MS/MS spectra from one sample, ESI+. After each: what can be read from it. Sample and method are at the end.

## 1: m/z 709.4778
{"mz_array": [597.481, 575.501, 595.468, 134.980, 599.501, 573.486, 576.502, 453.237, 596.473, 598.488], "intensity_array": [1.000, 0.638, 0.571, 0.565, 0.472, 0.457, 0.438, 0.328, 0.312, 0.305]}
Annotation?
Tentatively CCCCCC=CCC=CCCCCCCCC(=O)OC(COC(=O)CCCCCCCCCCCCCCC)COP(=O)(O)OC or a related isomer (C38H71O8P, [M+Na]+). Estimated probability 0.61. Elutes at 10.7 min.
Peaks:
134.980 CH5NaO4P+
453.237 C22H39NaO6P+
599.501 C37H68NaO4+
Chance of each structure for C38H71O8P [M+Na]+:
CCCCCC=CCC=CCCCCCCCC(=O)OC(COC(=O)CCCCCCCCCCCCCCC)COP(=O)(O)OC: 24%
CCCC=CCC=CCCCCCCCC(=O)OC(COC(=O)CCCCCCCCCCCCCCCCC)COP(=O)(O)OC: 5%
not listed: 71%

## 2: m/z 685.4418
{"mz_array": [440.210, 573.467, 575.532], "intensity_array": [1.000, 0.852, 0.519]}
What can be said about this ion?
Composition C42H63NaO4P+; not identified further. This ion alone may not settle the call. Elutes at 9.4 min.

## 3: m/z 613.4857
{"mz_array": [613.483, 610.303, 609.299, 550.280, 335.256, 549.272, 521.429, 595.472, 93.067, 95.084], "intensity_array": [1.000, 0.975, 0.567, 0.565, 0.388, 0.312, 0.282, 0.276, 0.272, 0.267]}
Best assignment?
Ion formula probably C39H65O5+. Elutes at 7.9 min.

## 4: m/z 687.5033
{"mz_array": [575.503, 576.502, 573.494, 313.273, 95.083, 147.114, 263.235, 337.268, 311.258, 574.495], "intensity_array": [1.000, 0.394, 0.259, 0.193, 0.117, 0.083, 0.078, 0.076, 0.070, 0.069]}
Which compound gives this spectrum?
Tentatively CCCCCC=CCC=CCCCCCCCC(=O)OC(COC(=O)CCCCCCCCCCCCCCC)COP(=O)(O)OC or a related isomer (C38H71O8P, [M+H]+). Likely class: Glycerophospholipids. Estimated probability 0.61. Elutes at 10.8 min.
Peaks:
263.235 C18H31O+
311.258 C19H35O3+
313.273 C19H37O3+
573.494 C34H70O4P+
575.503 C37H67O4+
Chance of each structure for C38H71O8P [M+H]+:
CCCCCC=CCC=CCCCCCCCC(=O)OC(COC(=O)CCCCCCCCCCCCCCC)COP(=O)(O)OC: 61%
CCCCCC=CCC=CCCCCCCCC(=O)OCC(COP(=O)(O)OC)OC(=O)CCCCCCCCCCCCCCC (in silico): 4%
not listed: 35%

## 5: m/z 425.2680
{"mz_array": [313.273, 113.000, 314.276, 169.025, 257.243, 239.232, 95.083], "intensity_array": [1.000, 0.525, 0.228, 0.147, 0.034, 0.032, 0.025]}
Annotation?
Tentatively CCCCCCCCCCCCCCCC(=O)OCC(O)COP(=O)(O)OC or a related isomer (C20H41O7P, [M+H]+). Likely class: Glycerophospholipids. Estimated probability 0.61. Elutes at 5.7 min.
Peaks:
113.000 CH6O4P+
169.025 C4H10O5P+
313.273 C19H37O3+
Chance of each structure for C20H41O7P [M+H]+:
CCCCCCCCCCCCCCCC(=O)OCC(O)COP(=O)(O)OC: 61%
CCCCCCCCCCCCCCCC(=O)OC(CO)COP(=O)(O)OC (in silico): 5%
not listed: 34%

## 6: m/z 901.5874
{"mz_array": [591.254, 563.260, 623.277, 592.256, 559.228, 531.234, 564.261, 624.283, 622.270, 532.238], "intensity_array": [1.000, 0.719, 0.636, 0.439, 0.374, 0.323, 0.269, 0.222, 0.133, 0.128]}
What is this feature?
Ion formula probably C56H77N4O6+. This scan alone may not settle the call. Estimated probability 0.71. Elutes at 9.1 min.
Peaks:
531.234 C33H31N4O3+
559.228 C34H31N4O4+
563.260 C34H35N4O4+
591.254 C35H35N4O5+
623.277 C36H39N4O6+
Chance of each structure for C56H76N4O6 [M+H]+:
C=CC1=C(C)C2=NC1=CC1=NC(=CC3=C(C)C4=C(O)C(OC)(C(=O)OC)C(=C5NC(=C2)C(C)C5CCC(=O)OCC=C(C)CCCC(C)CCCC(C)CCCC(C)C)C4=N3)C(CC)=C1C: 12%
not listed: 88%

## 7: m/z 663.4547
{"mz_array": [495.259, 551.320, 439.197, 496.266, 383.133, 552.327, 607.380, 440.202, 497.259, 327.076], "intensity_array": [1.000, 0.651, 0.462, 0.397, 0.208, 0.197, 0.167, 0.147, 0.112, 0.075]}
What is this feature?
[M+H]+ of C42H63O4P, probably Tris(2,4-di-tert-butylphenyl)phosphate, CC(C)(C)c1ccc(OP(=O)(Oc2ccc(C(C)(C)C)cc2C(C)(C)C)Oc2ccc(C(C)(C)C)cc2C(C)(C)C)c(C(C)(C)C)c1. Estimated probability 0.83. Elutes at 9.4 min.
Peaks:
439.197 C26H32O4P+
495.259 C30H40O4P+
551.320 C34H48O4P+
Chance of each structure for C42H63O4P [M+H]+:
Tris(2,4-di-tert-butylphenyl)phosphate, CC(C)(C)c1ccc(OP(=O)(Oc2ccc(C(C)(C)C)cc2C(C)(C)C)Oc2ccc(C(C)(C)C)cc2C(C)(C)C)c(C(C)(C)C)c1: 83%
not listed: 17%

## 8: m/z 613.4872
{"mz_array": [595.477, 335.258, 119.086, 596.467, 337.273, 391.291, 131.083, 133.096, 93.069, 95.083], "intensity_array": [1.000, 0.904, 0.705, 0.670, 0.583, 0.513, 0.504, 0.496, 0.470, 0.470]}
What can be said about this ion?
Ion formula probably C39H65O5+. This scan alone may not settle the call. Estimated probability 0.78. Elutes at 8.3 min.
Peaks:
93.069 C7H9+
119.086 C9H11+
131.083 C10H11+
335.258 C21H35O3+
337.273 C21H37O3+

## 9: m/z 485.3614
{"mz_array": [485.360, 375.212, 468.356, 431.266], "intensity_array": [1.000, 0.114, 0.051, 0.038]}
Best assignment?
Ion formula probably C29H50NaO4+. This ion alone may not settle the call. Elutes at 8.1 min.

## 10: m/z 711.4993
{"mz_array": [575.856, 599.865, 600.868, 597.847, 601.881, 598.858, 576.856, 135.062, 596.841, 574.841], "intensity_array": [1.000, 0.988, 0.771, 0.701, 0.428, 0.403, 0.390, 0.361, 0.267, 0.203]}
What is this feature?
Ion formula probably C40H72O8P+. This scan alone may not settle the call. Some main peaks are unassigned, so the spectrum may be mixed. Elutes at 7.2 min.

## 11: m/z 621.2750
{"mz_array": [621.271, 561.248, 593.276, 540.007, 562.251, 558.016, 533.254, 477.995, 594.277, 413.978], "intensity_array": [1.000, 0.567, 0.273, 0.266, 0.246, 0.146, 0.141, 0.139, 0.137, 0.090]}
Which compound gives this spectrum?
Ion formula probably C36H37N4O6+. Elutes at 7.2 min.

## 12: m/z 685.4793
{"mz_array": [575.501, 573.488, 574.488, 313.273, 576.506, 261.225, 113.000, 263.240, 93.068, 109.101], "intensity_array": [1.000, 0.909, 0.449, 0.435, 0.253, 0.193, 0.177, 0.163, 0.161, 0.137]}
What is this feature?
Tentatively CCC=CCC=CCC=CCCCCCCCC(=O)OC(COC(=O)CCCCCCCCCCCCCCC)COP(=O)(O)OC or a related isomer (C38H69O8P, [M+H]+). Likely class: Glycerophospholipids. Estimated probability 0.58. Elutes at 6.9 min.
Peaks:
93.068 C7H9+
109.101 C8H13+
113.000 CH6O4P+
313.273 C19H37O3+
573.488 C37H65O4+
575.501 C37H67O4+
Chance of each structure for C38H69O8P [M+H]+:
CCC=CCC=CCC=CCCCCCCCC(=O)OC(COC(=O)CCCCCCCCCCCCCCC)COP(=O)(O)OC: 58%
CCC=CCC=CCC=CCCCCCCCCCC(=O)OC(COC(=O)CCCCCCCCCCCCC)COP(=O)(O)OC: 4%
not listed: 38%

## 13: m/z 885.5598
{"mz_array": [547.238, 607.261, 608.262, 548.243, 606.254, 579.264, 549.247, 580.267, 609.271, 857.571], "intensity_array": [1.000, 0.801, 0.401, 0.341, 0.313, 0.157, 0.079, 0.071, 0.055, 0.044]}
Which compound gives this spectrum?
C55H73N4O6+; most likely C55H72N4O6 as [M+H]+. No structure assigned. Likely class: Tetrapyrroles and derivatives. Estimated probability 0.89. Elutes at 11.0 min.
Peaks:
579.264 C37H39O6+
606.254 C36H36N3O6+
609.271 C35H37N4O6+
Chance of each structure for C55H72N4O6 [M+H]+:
C=CC1=C(C)C2=NC1=CC1=NC(=C(CC)C1=CO)C=c1[nH]c3c(c1C)C(=O)C(C(=O)OC)C=3C1=NC(=C2)C(C)C1CCC(=O)OCC=C(C)CCCC(C)CCCC(C)CCCC(C)C: 30%
C=CC1=C(C)C2=NC1=CC1=NC(=CC3=NC4=C(C5=NC(=C2)C(C)C5CCC(=O)OCC=C(C)CCCC(C)CCCC(C)CCCC(C)C)C(O)(C(=O)OC)C(=O)C4=C3C)C(CC)=C1C: 7%
C=CC1=C2C=C3N=C(C=c4[nH]c5c(c4C)C(=O)C(C(=O)OC)C=5C4=NC(=CC(=N2)C1=CO)C(C)C4CCC(=O)OCC=C(C)CCCC(C)CCCC(C)CCCC(C)C)C(CC)=C3C: 4%
not listed: 59%

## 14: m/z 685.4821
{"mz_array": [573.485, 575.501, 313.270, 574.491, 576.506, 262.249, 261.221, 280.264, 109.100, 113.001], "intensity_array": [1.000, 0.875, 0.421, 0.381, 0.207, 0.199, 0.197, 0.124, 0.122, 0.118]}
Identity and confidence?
Tentatively CCC=CCC=CCC=CCCCCCCCC(=O)OC(COC(=O)CCCCCCCCCCCCCCC)COP(=O)(O)OC or a related isomer (C38H69O8P, [M+H]+). Estimated probability 0.58. Elutes at 7.6 min.
Peaks:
109.100 C8H13+
261.221 C18H29O+
313.270 C19H37O3+
573.485 C37H65O4+
575.501 C37H67O4+
Chance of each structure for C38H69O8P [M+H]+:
CCC=CCC=CCC=CCCCCCCCC(=O)OC(COC(=O)CCCCCCCCCCCCCCC)COP(=O)(O)OC: 58%
CCC=CCC=CCC=CCCCCCCCCCC(=O)OC(COC(=O)CCCCCCCCCCCCC)COP(=O)(O)OC: 4%
not listed: 38%

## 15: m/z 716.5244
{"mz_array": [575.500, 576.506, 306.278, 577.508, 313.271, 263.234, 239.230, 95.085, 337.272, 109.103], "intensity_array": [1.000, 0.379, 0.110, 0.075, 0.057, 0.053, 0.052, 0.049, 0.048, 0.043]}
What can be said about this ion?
Tentatively the lipid PE 34:2 (C39H74NO8P, [M+H]+). Estimated probability 0.53. Elutes at 7.0 min.
Peaks:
95.085 C7H11+
263.234 C18H31O+
306.278 C20H36NO+
313.271 C19H37O3+
337.272 C21H37O3+
575.500 C37H67O4+

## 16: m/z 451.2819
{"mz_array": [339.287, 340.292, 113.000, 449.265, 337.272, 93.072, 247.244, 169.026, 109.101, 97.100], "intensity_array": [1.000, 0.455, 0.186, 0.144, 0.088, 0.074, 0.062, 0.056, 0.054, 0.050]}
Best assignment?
C22H44O7P+; most likely C22H43O7P as [M+H]+. No structure assigned. Estimated probability 0.77. Elutes at 5.9 min.
Peaks:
97.100 C7H13+
109.101 C8H13+
113.000 CH6O4P+
337.272 C21H37O3+
339.287 C21H39O3+
Chance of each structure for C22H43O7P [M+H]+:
CCCCCCCCC=CCCCCCCCC(=O)OCC(O)COP(=O)(O)OC: 44%
CCCCCCCCC=CCCCCCCCC(=O)OC(CO)COP(=O)(O)OC: 22%
not listed: 34%

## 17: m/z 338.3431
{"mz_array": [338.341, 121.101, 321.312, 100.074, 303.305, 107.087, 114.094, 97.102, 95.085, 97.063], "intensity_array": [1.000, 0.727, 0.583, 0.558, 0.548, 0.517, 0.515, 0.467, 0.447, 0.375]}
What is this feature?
Tentatively the lipid FA 22:1 amide (C22H43NO, [M+H]+). Estimated probability 0.56. Elutes at 8.0 min.
Peaks:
95.085 C7H11+
97.063 C6H9O+
97.102 C7H13+
100.074 C5H10NO+
107.087 C8H11+
121.101 C9H13+
303.305 C22H39+
321.312 C22H41O+
338.341 C22H44NO+ precursor

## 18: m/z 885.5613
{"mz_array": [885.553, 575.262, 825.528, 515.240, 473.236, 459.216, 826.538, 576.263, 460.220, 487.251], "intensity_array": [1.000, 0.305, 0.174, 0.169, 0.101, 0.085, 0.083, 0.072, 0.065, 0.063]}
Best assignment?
Ion formula probably C55H73N4O6+. Estimated probability 0.53. Elutes at 10.5 min.
Peaks:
575.262 C35H35N4O4+
825.528 C53H69N4O4+
885.553 C55H73N4O6+ precursor

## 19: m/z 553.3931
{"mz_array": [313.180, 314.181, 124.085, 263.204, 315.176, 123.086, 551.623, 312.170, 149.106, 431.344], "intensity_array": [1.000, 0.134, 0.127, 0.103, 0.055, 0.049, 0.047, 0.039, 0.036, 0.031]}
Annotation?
Ion formula probably C30H58NaO5S+. Estimated probability 0.71. Elutes at 8.6 min.
Peaks:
263.204 C14H31O2S+
Chance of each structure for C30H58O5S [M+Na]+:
Didodecyl 3,3'-sulphinylbispropionate, CCCCCCCCCCCCOC(=O)CC[S+]([O-])CCC(=O)OCCCCCCCCCCCC: 37%
not listed: 63%

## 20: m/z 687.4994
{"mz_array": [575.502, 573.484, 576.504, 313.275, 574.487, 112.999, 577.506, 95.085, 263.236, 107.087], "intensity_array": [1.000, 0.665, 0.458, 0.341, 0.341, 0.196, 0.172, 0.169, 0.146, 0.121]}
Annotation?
Tentatively CCCCCC=CCC=CCCCCCCCC(=O)OC(COC(=O)CCCCCCCCCCCCCCC)COP(=O)(O)OC or a related isomer (C38H71O8P, [M+H]+). Likely class: Glycerophospholipids. Estimated probability 0.59. Elutes at 6.5 min.
Peaks:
95.085 C7H11+
107.087 C8H11+
112.999 CH6O4P+
263.236 C18H31O+
313.275 C19H37O3+
573.484 C37H65O4+
575.502 C37H67O4+
Chance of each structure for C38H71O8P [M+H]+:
CCCCCC=CCC=CCCCCCCCC(=O)OC(COC(=O)CCCCCCCCCCCCCCC)COP(=O)(O)OC: 59%
CCCCCC=CCC=CCCCCCCCC(=O)OCC(COP(=O)(O)OC)OC(=O)CCCCCCCCCCCCCCC (in silico): 4%
not listed: 37%

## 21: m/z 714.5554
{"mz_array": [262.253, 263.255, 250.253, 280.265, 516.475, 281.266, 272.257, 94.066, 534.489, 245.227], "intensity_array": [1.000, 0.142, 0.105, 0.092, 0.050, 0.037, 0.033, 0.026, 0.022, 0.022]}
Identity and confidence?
Tentatively the lipid HexCer 34:2;O3 (C40H75NO9, [M+H]+). Estimated probability 0.52. Elutes at 8.2 min.
Peaks:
250.253 C17H32N+
262.253 C18H32N+
280.265 C18H34NO+
516.475 C34H62NO2+

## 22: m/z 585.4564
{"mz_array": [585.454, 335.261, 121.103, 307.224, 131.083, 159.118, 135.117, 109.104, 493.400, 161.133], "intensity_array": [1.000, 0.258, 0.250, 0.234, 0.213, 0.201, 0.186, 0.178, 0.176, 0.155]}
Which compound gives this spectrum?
Ion formula probably C37H61O5+. Estimated probability 0.76. Elutes at 7.9 min.
Peaks:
135.117 C10H15+
159.118 C12H15+
161.133 C12H17+
307.224 C19H31O3+
493.400 C34H53O2+
585.454 C37H61O5+ precursor

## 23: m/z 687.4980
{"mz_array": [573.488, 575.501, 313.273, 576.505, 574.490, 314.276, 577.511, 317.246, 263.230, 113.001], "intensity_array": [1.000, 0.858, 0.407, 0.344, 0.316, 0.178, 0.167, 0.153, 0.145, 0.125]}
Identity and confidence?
Tentatively CCCCCC=CCC=CCCCCCCCC(=O)OC(COC(=O)CCCCCCCCCCCCCCC)COP(=O)(O)OC or a related isomer (C38H71O8P, [M+H]+). Likely class: Glycerophospholipids. Estimated probability 0.58. Elutes at 7.0 min.
Peaks:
113.001 CH6O4P+
313.273 C19H37O3+
317.246 C21H33O2+
573.488 C37H65O4+
575.501 C37H67O4+
Chance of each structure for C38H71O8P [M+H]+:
CCCCCC=CCC=CCCCCCCCC(=O)OC(COC(=O)CCCCCCCCCCCCCCC)COP(=O)(O)OC: 58%
CCCCCC=CCC=CCCCCCCCC(=O)OCC(COP(=O)(O)OC)OC(=O)CCCCCCCCCCCCCCC (in silico): 4%
not listed: 38%

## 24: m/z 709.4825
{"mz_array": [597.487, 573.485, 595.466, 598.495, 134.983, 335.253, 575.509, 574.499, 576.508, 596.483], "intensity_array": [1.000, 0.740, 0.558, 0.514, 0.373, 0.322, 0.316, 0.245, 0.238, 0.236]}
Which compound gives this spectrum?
Ion formula probably C40H70O8P+. Estimated probability 0.61. Elutes at 10.4 min.
Peaks:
134.983 C3H4O4P+
335.253 C21H35O3+
573.485 C37H65O4+
597.487 C39H65O4+
Chance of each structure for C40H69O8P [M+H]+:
CCC=CCC=CCC=CCCCCCCCC(=O)OC(COC(=O)CCCCCCCC=CCC=CCCCCC)COP(=O)(O)OC: 16%
CCC=CCC=CCC=CCCCCCC(=O)OC(COC(=O)CCCCCCCCCC=CCC=CCCCCC)COP(=O)(O)OC: 8%
CCC=CCC=CCC=CCC=CCCCCCCC(=O)OC(COC(=O)CCCCCCCC=CCCCCCC)COP(=O)(O)OC: 8%
CCC=CCC=CCC=CCC=CCCCCCCCCC(=O)OC(COC(=O)CCCCCCCC=CCCCC)COP(=O)(O)OC: 8%
CCC=CCC=CCC=CCCCCCCCCCC(=O)OC(COC(=O)CCCCCCCC=CCC=CCCC)COP(=O)(O)OC: 7%
not listed: 53%

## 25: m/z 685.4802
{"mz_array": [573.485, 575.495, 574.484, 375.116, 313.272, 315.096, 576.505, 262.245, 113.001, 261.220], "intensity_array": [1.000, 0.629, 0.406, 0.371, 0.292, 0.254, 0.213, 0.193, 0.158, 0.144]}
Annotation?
Tentatively CCC=CCC=CCC=CCCCCCCCC(=O)OC(COC(=O)CCCCCCCCCCCCCCC)COP(=O)(O)OC or a related isomer (C38H69O8P, [M+H]+). Likely class: Glycerophospholipids. Estimated probability 0.57. Elutes at 8.0 min.
Peaks:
113.001 CH6O4P+
261.220 C18H29O+
313.272 C19H37O3+
573.485 C37H65O4+
Chance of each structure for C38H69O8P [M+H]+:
CCC=CCC=CCC=CCCCCCCCC(=O)OC(COC(=O)CCCCCCCCCCCCCCC)COP(=O)(O)OC: 57%
CCC=CCC=CCC=CCCCCCCCCCC(=O)OC(COC(=O)CCCCCCCCCCCCC)COP(=O)(O)OC: 4%
not listed: 39%

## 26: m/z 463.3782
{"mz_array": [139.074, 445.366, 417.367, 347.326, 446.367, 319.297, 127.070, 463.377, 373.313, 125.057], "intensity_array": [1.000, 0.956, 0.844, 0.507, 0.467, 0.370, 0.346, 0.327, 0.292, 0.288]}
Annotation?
Ion formula probably C29H51O4+. Estimated probability 0.55. Elutes at 8.1 min.
Peaks:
125.057 C7H9O2+
139.074 C8H11O2+
319.297 C22H39O+
347.326 C24H43O+
373.313 C25H41O2+
417.367 C28H49O2+
445.366 C29H49O3+
463.377 C29H51O4+ precursor

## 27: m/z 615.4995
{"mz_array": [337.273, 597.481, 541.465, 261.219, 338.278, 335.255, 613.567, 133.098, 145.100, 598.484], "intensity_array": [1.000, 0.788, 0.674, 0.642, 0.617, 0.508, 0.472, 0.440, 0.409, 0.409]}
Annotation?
Ion formula probably C39H67O5+. Estimated probability 0.59. Elutes at 8.1 min.
Peaks:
145.100 C11H13+
261.219 C18H29O+
335.255 C21H35O3+
337.273 C21H37O3+
541.465 C36H61O3+
597.481 C39H65O4+

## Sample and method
Listed for the study as a whole: Solanum lycopersicum, Capsicum annuum, Solanum umbelliferum
Acquired on: micrOTOF-Q II
Sample: material: stem; extract: ethyl acetate:methanol:water 2:2:1
Title: 3D Nightshades MTQ
Keywords: Plant, Metabolomics, Untargeted Metabolomics, GNPS, Nightshade
MassIVE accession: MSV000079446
